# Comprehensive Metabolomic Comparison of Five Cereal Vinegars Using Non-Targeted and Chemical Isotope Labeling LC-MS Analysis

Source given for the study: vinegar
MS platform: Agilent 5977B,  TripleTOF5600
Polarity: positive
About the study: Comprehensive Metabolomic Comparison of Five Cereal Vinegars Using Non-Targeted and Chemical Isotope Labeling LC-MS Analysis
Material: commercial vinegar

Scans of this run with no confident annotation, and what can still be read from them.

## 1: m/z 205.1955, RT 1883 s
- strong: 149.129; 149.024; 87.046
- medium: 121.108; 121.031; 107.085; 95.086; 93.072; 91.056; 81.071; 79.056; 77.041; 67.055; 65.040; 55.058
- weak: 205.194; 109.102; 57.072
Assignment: Composition C15H25+; not identified further. Some main peaks are unassigned, so the spectrum may be mixed.

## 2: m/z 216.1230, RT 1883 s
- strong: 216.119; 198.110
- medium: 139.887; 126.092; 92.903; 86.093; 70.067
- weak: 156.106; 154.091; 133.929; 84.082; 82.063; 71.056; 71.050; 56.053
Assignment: Small ions: 126.092 C7H12NO+, 84.082 C5H10N+.

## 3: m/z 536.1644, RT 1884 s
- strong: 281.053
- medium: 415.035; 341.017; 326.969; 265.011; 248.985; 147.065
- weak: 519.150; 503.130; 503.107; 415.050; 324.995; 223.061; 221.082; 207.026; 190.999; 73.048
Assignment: Likely siloxane background ion.

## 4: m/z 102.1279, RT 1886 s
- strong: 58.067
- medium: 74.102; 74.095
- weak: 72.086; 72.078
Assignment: Composition C6H16N+; not identified further. This scan alone may not settle the call. Some main peaks are unassigned, so the spectrum may be mixed.

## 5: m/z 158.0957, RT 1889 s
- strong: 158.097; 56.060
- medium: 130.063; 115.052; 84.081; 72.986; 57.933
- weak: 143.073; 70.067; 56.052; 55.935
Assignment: Ion formula probably C11H12N+.

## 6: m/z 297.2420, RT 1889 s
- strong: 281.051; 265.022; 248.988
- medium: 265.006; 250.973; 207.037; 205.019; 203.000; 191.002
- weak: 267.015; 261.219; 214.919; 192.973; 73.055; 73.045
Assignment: Likely siloxane background ion.

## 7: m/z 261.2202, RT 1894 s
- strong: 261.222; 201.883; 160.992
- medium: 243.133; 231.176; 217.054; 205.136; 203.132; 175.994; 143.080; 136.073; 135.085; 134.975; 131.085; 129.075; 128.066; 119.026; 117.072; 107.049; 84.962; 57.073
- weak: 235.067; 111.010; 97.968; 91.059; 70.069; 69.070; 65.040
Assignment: Small ions: 131.085 C10H11+, 69.070 C5H9+.

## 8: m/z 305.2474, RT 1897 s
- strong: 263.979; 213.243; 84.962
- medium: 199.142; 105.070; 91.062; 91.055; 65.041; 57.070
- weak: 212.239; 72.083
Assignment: Small ions: 105.070 C8H9+, 91.055 C7H7+, 57.070 C4H9+. Possible markers: 91.055 (benzyl or tropylium).

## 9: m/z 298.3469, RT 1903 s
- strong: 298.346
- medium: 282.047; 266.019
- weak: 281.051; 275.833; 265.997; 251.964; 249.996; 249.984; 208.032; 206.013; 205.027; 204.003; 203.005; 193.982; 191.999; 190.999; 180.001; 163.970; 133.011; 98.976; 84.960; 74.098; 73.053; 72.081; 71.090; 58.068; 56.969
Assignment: Ion formula probably C20H44N+.

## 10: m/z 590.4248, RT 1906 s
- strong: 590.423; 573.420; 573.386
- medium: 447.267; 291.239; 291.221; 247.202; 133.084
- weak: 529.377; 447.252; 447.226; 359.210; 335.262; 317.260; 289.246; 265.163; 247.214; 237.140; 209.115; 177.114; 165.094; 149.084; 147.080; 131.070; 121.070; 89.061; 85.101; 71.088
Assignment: Ion formula probably C31H60NO9+.

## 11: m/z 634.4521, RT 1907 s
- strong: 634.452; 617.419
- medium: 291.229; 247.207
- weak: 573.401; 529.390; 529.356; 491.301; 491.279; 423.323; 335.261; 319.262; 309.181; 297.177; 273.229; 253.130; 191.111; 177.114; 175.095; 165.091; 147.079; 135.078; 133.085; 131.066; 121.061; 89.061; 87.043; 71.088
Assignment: [M+NH4]+ of C33H60O10; best candidate, uncertain: Nonoxynol-9, CCCCCCCCCc1ccc(OCCOCCOCCOCCOCCOCCOCCOCCOCCO)cc1.

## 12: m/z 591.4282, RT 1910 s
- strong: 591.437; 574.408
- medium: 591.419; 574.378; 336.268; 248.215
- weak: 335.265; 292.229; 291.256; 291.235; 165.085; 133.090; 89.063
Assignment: [M+NH4]+ of C31H56O9; best candidate, uncertain: CCCCCCCCCc1ccc(OCCOCCOCCOCCOCCOCCOCCOCCO)cc1. The selected precursor is its M+1 isotope peak.

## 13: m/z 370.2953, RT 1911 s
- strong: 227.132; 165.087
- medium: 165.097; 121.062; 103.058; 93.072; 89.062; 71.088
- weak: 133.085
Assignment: Ion formula probably C21H40NO4+. This spectrum alone may not be enough to confirm it. Some main peaks are unassigned, so the spectrum may be mixed.

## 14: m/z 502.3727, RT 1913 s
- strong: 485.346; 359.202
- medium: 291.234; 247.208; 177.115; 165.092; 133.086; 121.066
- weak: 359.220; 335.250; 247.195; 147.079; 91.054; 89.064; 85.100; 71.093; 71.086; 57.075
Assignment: Ion formula probably C27H52NO7+. This spectrum alone may not be enough to confirm it.
Chance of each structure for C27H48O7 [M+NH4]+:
- CCCCCCC(C)(C)c1ccc(OCCOCCOCCOCCOCCOCCO)cc1: 0.15
- CCCCCCCCCc1ccc(OCCOCCOCCOCCOCCOCCO)cc1: 0.11
- none of these: 0.74
Peak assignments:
- 485.346: C27H49O7+ loss of NH3
- 165.092: C10H13O2+

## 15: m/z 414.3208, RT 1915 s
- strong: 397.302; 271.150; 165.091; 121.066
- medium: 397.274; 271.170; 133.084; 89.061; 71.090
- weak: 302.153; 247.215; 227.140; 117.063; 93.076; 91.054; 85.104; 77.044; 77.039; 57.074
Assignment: Small ions: 121.066 C8H9O+, 91.054 C7H7+, 89.061 C4H9O2+. Possible markers: 89.061 (polyethylene glycol unit).

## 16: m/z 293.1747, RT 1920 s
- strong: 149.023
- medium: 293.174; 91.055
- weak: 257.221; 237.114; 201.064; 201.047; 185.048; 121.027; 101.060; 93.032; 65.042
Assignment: Ion formula probably C17H25O4+. This spectrum alone may not be enough to confirm it.
Chance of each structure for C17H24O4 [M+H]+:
- monoisononyl phthalate, CC(C)CCCCCCOC(=O)c1ccccc1C(=O)O: 0.08
- 2-nonoxycarbonylbenzoic acid, CCCCCCCCCOC(=O)c1ccccc1C(=O)O: 0.05
- none of these: 0.87
Peak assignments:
- 293.174: C17H25O4+ precursor
- 237.114: C13H17O4+ loss of C4H8
- 149.023: C8H5O3+
- 91.055: C7H7+

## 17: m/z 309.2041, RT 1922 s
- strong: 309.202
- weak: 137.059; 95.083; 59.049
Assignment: C16H30NaO4+; most likely C16H30O4 as [M+Na]+. No structure assigned. Class: Fatty Acyls. Another ion of the same compound would help confirm this.
Peak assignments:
- 309.202: C16H30NaO4+ precursor
- 137.059: C8H9O2+
- 59.049: C3H7O+

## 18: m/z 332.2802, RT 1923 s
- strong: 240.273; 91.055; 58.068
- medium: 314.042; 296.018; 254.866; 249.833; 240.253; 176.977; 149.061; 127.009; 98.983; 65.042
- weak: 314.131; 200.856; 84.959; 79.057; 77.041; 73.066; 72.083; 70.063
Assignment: Small ions: 91.055 C7H7+, 73.066 C4H9O+. Possible markers: 91.055 (benzyl or tropylium).

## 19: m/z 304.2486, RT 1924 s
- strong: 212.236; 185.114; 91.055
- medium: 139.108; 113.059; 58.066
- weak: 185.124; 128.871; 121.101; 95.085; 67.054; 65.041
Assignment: Ion formula probably C16H34NO4+. Another ion of the same compound would help confirm this.
Peak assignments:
- 212.236: C14H30N+ loss of C2H4O4
- 121.101: C9H13+
- 113.059: C6H9O2+
- 95.085: C7H11+
- 91.055: C7H7+
- 67.054: C5H7+
